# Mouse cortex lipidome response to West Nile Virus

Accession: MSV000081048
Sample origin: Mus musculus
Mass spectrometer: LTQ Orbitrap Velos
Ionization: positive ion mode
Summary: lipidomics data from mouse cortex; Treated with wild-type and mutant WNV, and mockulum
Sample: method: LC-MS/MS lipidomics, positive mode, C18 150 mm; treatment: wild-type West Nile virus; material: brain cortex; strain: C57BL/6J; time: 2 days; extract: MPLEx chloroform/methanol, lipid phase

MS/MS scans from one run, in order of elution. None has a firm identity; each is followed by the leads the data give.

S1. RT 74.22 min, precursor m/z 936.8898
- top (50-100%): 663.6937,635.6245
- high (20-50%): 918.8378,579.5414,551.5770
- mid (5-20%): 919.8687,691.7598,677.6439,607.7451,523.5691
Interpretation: Tentative composition C59H118NO6+.

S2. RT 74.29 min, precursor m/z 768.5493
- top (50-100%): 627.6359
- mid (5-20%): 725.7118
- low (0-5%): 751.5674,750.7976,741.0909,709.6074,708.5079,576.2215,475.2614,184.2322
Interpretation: Tentative composition C43H79NO8P+. Much of the strong signal is not assigned to this ion.

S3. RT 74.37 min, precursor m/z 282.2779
- top (50-100%): 282.2786 [C18H36NO+ precursor]
- high (20-50%): 265.2520 [C18H33O+],247.2414 [C18H31+]
- mid (5-20%): 149.1322 [C11H17+],135.1166 [C10H15+],128.1067 [C7H14NO+],114.0911 [C6H12NO+],111.1167 [C8H15+],97.1010 [C7H13+],95.0854 [C7H11+]
Interpretation: Tentatively the lipid FA 18:1 amide (C18H35NO, [M+H]+). (p = 0.53)

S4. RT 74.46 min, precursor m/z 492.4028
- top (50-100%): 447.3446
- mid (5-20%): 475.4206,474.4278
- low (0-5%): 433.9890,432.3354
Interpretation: Losses from the precursor: C2H7N to 447.3446. Ranked ion formulas (unconfirmed): C30H54NO4+, score 0.38. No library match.

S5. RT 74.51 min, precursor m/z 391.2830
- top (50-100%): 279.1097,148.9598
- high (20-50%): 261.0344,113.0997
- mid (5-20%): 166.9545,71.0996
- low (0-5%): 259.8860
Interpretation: Tentative composition C24H39O4+. This scan alone may not settle the call. Much of the strong signal is not assigned to this ion.

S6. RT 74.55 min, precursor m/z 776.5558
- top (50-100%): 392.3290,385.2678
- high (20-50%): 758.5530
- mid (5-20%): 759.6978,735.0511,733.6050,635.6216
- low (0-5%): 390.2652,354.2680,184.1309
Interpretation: Tentative composition C45H79NO7P+. This scan alone may not settle the call.

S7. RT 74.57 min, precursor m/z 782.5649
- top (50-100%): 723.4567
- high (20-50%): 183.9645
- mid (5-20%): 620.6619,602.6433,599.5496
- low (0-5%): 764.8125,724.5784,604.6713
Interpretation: Tentative composition C44H81NO8P+. Much of the strong signal is not assigned to this ion.

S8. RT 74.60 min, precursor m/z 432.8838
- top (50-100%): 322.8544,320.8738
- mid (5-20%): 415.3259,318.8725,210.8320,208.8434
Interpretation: Likely inorganic or metal-containing ion. (p = 0.80)
